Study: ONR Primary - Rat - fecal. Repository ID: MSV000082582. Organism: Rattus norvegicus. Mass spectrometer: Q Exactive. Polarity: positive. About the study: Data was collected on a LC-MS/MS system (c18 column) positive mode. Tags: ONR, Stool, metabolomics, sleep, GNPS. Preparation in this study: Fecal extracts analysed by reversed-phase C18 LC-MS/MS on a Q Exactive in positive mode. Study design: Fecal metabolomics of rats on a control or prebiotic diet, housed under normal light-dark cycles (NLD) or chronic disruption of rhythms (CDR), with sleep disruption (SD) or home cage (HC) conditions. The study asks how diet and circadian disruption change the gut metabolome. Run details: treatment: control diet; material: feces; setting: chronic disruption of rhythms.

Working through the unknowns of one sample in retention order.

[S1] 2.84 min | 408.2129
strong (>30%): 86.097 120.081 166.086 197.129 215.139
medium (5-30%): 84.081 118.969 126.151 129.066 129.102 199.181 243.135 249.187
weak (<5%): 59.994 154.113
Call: Tentatively Glu-Ile-Phe, CCC(C)C(NC(=O)C(N)CCC(=O)O)C(=O)NC(Cc1ccccc1)C(=O)O or a related isomer (C20H29N3O6, [M+H]+). (p = 0.53).
Peak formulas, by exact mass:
84.081 C5H10N+
86.097 C5H12N+
120.081 C8H10N+
129.066 C5H9N2O2+
129.102 C6H13N2O+
166.086 C9H12NO2+
197.129 C10H17N2O2+
199.181 C11H23N2O+
215.139 C10H19N2O3+
243.135 C11H19N2O4+
Chance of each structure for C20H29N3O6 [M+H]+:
Glu-Leu-Phe, CC(C)CC(NC(=O)C(N)CCC(=O)O)C(=O)NC(Cc1ccccc1)C(=O)O 0.30
Glu-Ile-Phe, CCC(C)C(NC(=O)C(N)CCC(=O)O)C(=O)NC(Cc1ccccc1)C(=O)O 0.28
not listed 0.42

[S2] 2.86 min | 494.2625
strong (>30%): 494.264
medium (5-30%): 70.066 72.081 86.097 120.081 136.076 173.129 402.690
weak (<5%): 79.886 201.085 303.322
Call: Ion C26H37N3NaO5+, likely [M+Na]+ of C26H37N3O5; structure open. Another ion of the same compound would help confirm this. (p = 0.88).
Peak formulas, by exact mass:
70.066 C4H8N+
72.081 C4H10N+
86.097 C5H12N+
120.081 C8H10N+
136.076 C8H10NO+
173.129 C8H17N2O2+
201.085 C6H14N2NaO4+
494.264 C26H37N3NaO5+ (precursor)

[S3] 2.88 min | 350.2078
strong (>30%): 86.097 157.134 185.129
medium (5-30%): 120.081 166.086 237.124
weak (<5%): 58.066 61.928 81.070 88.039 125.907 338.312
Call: [M+H]+ of C18H27N3O4; probably Ile-Ala-Phe, CCC(C)C(N)C(=O)NC(C)C(=O)NC(Cc1ccccc1)C(=O)O or a near isomer. Likely class: Polypeptides. (p = 0.73).
Peak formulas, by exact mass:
81.070 C6H9+
86.097 C5H12N+
120.081 C8H10N+
157.134 C8H17N2O+
166.086 C9H12NO2+
185.129 C9H17N2O2+
237.124 C12H17N2O3+
Chance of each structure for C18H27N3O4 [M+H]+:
Ile-Ala-Phe, CCC(C)C(N)C(=O)NC(C)C(=O)NC(Cc1ccccc1)C(=O)O 0.73
Leu-Ala-Phe, CC(C)CC(N)C(=O)NC(C)C(=O)NC(Cc1ccccc1)C(=O)O 0.06
not listed 0.21

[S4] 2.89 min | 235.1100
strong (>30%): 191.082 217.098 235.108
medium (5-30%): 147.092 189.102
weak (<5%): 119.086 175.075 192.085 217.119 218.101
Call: Ion C12H15N2O3+, likely [M+H]+ of C12H14N2O3; structure open. (p = 0.86).
Peak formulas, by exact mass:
147.092 C9H11N2+
189.102 C11H13N2O+
191.082 C10H11N2O2+
217.098 C12H13N2O2+
235.108 C12H15N2O3+ (precursor)

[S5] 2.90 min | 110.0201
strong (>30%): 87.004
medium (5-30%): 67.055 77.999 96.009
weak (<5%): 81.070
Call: Likely magnesium adduct ion: MgC2H4N3O+. A better scan would help confirm this. (p = 0.90)

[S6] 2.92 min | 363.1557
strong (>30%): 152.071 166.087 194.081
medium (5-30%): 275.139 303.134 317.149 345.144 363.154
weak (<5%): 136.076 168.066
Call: Best ion formula, uncertain: C21H24NaO4+. Another ion of the same compound would help confirm this. Much of the strong signal is not assigned to this ion.

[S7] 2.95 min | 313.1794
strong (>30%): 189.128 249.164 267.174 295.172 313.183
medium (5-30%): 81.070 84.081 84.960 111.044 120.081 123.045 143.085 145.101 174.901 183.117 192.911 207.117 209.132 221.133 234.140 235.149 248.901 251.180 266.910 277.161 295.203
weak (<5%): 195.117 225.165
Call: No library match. Tentative formulas, best first: C20H25O3+ 0.92. Under C20H25O3+: main product ions: 267.174 C19H23O+, 251.180 C19H23+, 249.164 C19H21+, 235.149 C18H19+, 225.165 C17H21+, 221.133 C17H17+, 209.132 C16H17+, 207.117 C16H15+, 195.117 C15H15+, 189.128 C13H17O+, 183.117 C14H15+, 145.101 C11H13+, 143.085 C11H11+, 123.045 C7H7O2+, 111.044 C6H7O2+, 81.070 C6H9+. Neutral losses: CH2O2 to 267.174, CH2O2 + H2O to 249.164.

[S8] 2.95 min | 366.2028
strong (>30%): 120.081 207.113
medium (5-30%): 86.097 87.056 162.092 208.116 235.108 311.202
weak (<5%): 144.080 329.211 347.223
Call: Ion C18H28N3O5+, likely [M+H]+ of C18H27N3O5; structure open. Likely class: Polypeptides. (p = 0.98).
Peak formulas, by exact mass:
86.097 C5H12N+
87.056 C3H7N2O+
120.081 C8H10N+
162.092 C10H12NO+
207.113 C11H15N2O2+
235.108 C12H15N2O3+
Chance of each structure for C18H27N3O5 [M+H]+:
Ser-Phe-Leu, CC(C)CC(NC(=O)C(Cc1ccccc1)NC(=O)C(N)CO)C(=O)O 0.20
Ser-Phe-Ile, CCC(C)C(NC(=O)C(Cc1ccccc1)NC(=O)C(N)CO)C(=O)O 0.14
not listed 0.66

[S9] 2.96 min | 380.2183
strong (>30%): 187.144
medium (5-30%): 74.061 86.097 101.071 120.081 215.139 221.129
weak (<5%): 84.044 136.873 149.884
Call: Ion C19H30N3O5+, likely [M+H]+ of C19H29N3O5; structure open. (p = 0.97).
Peak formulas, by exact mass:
74.061 C3H8NO+
86.097 C5H12N+
101.071 C4H9N2O+
120.081 C8H10N+
187.144 C9H19N2O2+
215.139 C10H19N2O3+
221.129 C12H17N2O2+
Chance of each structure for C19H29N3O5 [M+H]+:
Thr-Phe-Ile, CCC(C)C(NC(=O)C(Cc1ccccc1)NC(=O)C(N)C(C)O)C(=O)O 0.16
Thr-Phe-Leu, CC(C)CC(NC(=O)C(Cc1ccccc1)NC(=O)C(N)C(C)O)C(=O)O 0.05
not listed 0.79

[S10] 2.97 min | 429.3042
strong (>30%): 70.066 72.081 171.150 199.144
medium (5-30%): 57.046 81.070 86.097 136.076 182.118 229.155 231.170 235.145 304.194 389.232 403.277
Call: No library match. Formula: undetermined. Small ions: 171.150 C9H19N2O+, 136.076 C8H10NO+, 86.097 C5H12N+, 81.070 C6H9+, 72.081 C4H10N+, 70.066 C4H8N+. Possible markers: 86.097 (leucine or isoleucine immonium), 70.066 (proline immonium).

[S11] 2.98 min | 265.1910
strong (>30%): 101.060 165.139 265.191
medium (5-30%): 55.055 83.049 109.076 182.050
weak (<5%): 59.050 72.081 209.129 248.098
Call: Best ion formula, uncertain: C15H25N2O2+. (p = 0.63).
Peak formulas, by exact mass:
55.055 C4H7+
59.050 C3H7O+
83.049 C5H7O+
101.060 C5H9O2+
109.076 C6H9N2+
165.139 C10H17N2+
265.191 C15H25N2O2+ (precursor)

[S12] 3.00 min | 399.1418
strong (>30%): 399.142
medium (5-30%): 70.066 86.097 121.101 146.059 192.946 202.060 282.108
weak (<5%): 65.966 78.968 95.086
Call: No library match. Formula: undetermined. Small ions: 121.101 C9H13+, 95.086 C7H11+, 86.097 C5H12N+, 70.066 C4H8N+. Possible markers: 86.097 (leucine or isoleucine immonium), 70.066 (proline immonium).

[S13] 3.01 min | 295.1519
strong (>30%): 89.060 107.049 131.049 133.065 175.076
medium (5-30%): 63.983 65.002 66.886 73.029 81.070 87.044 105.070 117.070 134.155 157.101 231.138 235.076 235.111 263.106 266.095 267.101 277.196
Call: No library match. Formula: undetermined. Small ions: 157.101 C12H13+, 117.070 C9H9+, 105.070 C8H9+, 89.060 C4H9O2+, 87.044 C4H7O2+, 81.070 C6H9+, 73.029 C3H5O2+. Possible markers: 89.060 (polyethylene glycol unit).

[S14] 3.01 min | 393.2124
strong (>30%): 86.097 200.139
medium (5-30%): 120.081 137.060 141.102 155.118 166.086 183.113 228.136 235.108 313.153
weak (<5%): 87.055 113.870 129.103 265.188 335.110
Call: Tentatively Asn-Ile-Phe, CCC(C)C(NC(=O)C(N)CC(N)=O)C(=O)NC(Cc1ccccc1)C(=O)O or a related isomer (C19H28N4O5, [M+H]+). (p = 0.52).
Peak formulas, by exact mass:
86.097 C5H12N+
87.055 C3H7N2O+
120.081 C8H10N+
129.103 C6H13N2O+
137.060 C8H9O2+
141.102 C7H13N2O+
155.118 C8H15N2O+
166.086 C9H12NO2+
183.113 C9H15N2O2+
200.139 C9H18N3O2+
235.108 C12H15N2O3+
Chance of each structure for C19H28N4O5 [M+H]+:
Asn-Ile-Phe, CCC(C)C(NC(=O)C(N)CC(N)=O)C(=O)NC(Cc1ccccc1)C(=O)O 0.09
Asn-Leu-Phe, CC(C)CC(NC(=O)C(N)CC(N)=O)C(=O)NC(Cc1ccccc1)C(=O)O 0.08
not listed 0.83

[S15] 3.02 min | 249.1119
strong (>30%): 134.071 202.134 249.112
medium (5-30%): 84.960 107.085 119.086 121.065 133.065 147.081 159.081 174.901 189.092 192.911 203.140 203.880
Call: Composition C14H17O4+; not identified further. A better scan would help confirm this.

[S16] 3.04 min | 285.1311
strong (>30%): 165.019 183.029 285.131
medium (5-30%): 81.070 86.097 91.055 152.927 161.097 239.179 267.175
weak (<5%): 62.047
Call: Best ion formula, uncertain: C12H22NaO6+. Another ion of the same compound would help confirm this. Much of the strong signal is not assigned to this ion.

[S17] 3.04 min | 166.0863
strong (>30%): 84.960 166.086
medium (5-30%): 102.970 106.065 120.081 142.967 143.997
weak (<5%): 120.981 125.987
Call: Composition C9H12NO2+; not identified further. Much of the strong signal is not assigned to this ion.

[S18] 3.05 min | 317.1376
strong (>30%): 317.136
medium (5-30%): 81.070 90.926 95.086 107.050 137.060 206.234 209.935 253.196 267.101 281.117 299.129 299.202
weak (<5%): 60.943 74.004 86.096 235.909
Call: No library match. Formula: undetermined. Neutral losses: 2 H2O to 281.117. Small ions: 107.050 C7H7O+, 95.086 C7H11+, 86.096 C5H12N+, 81.070 C6H9+. Possible markers: 86.096 (leucine or isoleucine immonium).

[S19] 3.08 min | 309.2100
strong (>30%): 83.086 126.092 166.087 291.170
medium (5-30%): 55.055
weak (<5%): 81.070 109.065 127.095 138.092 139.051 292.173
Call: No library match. Formula: undetermined. Small ions: 83.086 C6H11+, 55.055 C4H7+.
